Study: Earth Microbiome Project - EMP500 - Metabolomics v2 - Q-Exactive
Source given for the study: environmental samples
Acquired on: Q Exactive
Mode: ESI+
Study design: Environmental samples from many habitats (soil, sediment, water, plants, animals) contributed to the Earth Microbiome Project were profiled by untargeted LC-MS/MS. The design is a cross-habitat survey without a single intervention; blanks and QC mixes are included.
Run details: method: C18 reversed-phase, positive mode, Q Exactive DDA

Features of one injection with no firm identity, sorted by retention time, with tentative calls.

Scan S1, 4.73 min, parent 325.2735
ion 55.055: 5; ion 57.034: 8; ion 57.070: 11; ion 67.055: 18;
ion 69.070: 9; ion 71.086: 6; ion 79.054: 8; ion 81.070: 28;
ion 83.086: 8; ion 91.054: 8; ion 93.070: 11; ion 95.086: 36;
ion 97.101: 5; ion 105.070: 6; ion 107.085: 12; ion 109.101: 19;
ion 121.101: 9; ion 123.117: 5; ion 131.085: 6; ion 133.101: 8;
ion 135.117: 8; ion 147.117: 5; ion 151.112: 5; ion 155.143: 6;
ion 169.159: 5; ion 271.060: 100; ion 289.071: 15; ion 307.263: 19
The ion is C20H37O3+. Estimated probability 1.00.
Peak assignments: 307.263 = C20H35O2+ (H2O lost); 169.159 = C11H21O+; 155.143 = C10H19O+; 151.112 = C10H15O+; 131.085 = C10H11+; 123.117 = C9H15+; 109.101 = C8H13+; 107.085 = C8H11+; 105.070 = C8H9+; 97.101 = C7H13+; 95.086 = C7H11+; 93.070 = C7H9+; 91.054 = C7H7+; 83.086 = C6H11+; 81.070 = C6H9+; 79.054 = C6H7+; 71.086 = C5H11+; 69.070 = C5H9+; 67.055 = C5H7+; 57.070 = C4H9+; 57.034 = C3H5O+; 55.055 = C4H7+

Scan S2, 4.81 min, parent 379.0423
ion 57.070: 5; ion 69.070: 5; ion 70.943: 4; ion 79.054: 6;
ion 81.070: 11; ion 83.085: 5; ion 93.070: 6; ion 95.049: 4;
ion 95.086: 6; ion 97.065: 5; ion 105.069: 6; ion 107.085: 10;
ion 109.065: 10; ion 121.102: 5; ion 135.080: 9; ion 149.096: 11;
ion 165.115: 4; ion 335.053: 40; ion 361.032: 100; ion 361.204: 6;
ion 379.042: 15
Tentative composition C18H12NaO8+. Estimated probability 0.69.
Peak assignments: 379.042 = C18H12NaO8+ (precursor); 361.032 = C18H10NaO7+ (H2O lost); 335.053 = C17H12NaO6+ (CO2 lost); 95.049 = C6H7O+; 79.054 = C6H7+

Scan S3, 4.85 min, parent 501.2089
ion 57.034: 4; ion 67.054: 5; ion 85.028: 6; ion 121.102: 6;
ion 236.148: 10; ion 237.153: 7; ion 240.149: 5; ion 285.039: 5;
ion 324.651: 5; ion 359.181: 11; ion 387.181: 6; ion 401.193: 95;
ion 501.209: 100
Tentative composition C25H34NaO9+. Estimated probability 0.75.
Peak assignments: 501.209 = C25H34NaO9+ (precursor); 401.193 = C21H30NaO6+; 387.181 = C22H27O6+; 85.028 = C4H5O2+; 67.054 = C5H7+

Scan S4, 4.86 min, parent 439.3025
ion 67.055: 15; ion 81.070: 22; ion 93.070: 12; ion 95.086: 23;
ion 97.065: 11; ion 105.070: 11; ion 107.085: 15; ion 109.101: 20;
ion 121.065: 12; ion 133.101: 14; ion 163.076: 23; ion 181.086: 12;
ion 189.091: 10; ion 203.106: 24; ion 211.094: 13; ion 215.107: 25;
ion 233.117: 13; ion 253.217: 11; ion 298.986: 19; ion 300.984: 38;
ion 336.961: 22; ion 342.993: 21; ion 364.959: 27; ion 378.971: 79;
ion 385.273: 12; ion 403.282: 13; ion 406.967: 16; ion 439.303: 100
Mass differences fit 2 H2O to 403.282. Low-mass fragments fit 121.065 C8H9O+, 109.101 C8H13+, 107.085 C8H11+, 105.070 C8H9+, 97.065 C6H9O+, 95.086 C7H11+, 93.070 C7H9+, 81.070 C6H9+, 67.055 C5H7+.

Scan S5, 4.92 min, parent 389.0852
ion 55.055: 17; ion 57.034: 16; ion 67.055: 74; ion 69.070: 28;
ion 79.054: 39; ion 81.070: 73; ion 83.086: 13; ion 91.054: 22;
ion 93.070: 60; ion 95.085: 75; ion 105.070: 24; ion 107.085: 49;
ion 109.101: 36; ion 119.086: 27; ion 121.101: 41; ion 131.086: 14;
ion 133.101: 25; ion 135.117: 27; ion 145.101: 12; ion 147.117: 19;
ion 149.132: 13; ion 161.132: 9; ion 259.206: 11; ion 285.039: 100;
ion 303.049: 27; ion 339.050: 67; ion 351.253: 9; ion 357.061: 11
Tentatively 9'-methylprotocetraric acid, COCc1c(O)c(C(=O)O)c(C)c2c1OC(=O)c1c(C)cc(O)c(C=O)c1O2 or a related isomer (C19H16O9, [M+H]+). A better scan would help confirm this. Estimated probability 0.69.
Ranked candidates for C19H16O9 [M+H]+: 9'-methylprotocetraric acid, COCc1c(O)c(C(=O)O)c(C)c2c1OC(=O)c1c(C)cc(O)c(C=O)c1O2, p=0.35; none of these, p=0.65
Peak assignments: 357.061 = C18H13O8+ (CH4O lost); 339.050 = C18H11O7+ (CH6O2 lost); 303.049 = C15H11O7+ (C4H6O2 lost); 285.039 = C15H9O6+; 145.101 = C11H13+; 131.086 = C10H11+; 119.086 = C9H11+; 107.085 = C8H11+; 105.070 = C8H9+; 95.085 = C7H11+; 93.070 = C7H9+; 91.054 = C7H7+; 81.070 = C6H9+; 79.054 = C6H7+; 69.070 = C5H9+; 67.055 = C5H7+; 57.034 = C3H5O+; 55.055 = C4H7+

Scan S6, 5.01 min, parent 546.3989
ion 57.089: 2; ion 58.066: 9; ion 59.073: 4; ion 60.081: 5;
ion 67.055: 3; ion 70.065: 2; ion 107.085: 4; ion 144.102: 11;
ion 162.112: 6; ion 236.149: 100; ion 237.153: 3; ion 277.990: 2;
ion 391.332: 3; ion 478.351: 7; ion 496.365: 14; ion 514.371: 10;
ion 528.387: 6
Low-mass fragments fit 162.112 C7H16NO3+, 144.102 C7H14NO2+, 58.066 C3H8N+.

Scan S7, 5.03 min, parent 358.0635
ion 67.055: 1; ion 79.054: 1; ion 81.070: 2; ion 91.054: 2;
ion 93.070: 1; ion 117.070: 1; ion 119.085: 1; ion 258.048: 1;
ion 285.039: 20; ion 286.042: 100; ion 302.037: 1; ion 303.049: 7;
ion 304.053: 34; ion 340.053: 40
Tentative composition C18H13O8+. The selected precursor is its M+1 isotope peak.

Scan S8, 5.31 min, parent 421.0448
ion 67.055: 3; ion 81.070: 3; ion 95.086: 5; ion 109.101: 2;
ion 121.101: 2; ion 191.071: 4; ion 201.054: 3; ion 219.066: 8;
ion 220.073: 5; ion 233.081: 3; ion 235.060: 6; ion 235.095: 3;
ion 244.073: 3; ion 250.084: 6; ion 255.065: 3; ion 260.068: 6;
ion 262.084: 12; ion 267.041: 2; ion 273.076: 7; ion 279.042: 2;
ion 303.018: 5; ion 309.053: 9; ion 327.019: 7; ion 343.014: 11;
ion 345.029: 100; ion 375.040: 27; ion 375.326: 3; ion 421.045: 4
Formula candidates: C17H19Cl2O8+ (score 0.75, explains 94%); C16H19ClO9P+ (score 0.08, explains 94%). Top candidate: [M+H]+ of C17H18Cl2O8. Assuming C17H19Cl2O8+: fragment formulas: 375.040 C16H17Cl2O6+, 345.029 C15H15Cl2O5+, 343.014 C15H13Cl2O5+, 327.019 C15H13Cl2O4+, 309.053 C15H14ClO5+, 303.018 C13H13Cl2O4+, 273.076 C15H13O5+, 235.060 C12H11O5+, 219.066 C12H11O4+, 191.071 C11H11O3+, 95.086 C7H11+. Mass differences fit CH2O2 to 375.040.
